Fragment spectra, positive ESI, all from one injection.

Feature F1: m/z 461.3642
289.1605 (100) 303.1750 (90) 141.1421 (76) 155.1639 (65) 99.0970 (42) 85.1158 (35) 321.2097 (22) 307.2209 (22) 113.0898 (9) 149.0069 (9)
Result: The ion is C29H49O4+. A better scan would help confirm this. Some main peaks are unassigned, so the spectrum may be mixed. RT = 997 s

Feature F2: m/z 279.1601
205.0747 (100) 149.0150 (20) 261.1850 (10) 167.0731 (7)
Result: The ion is C16H23O4+. A better scan would help confirm this. Some main peaks are unassigned, so the spectrum may be mixed. RT = 993 s

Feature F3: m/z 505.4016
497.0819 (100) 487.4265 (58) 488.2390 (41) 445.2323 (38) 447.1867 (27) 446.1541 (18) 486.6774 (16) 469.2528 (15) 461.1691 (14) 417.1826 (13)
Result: Ion formula probably C30H53N2O4+. A better scan would help confirm this. RT = 990 s

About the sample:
Source: Homo sapiens
Acquired on: LTQ Velos ETD
Study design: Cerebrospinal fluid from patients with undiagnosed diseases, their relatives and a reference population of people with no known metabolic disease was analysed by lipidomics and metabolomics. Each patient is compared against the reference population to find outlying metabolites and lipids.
Method: LC-MS/MS lipidomics, positive mode
Material: cerebrospinal fluid
Clinical group: reference population, no known metabolic disease
Dataset: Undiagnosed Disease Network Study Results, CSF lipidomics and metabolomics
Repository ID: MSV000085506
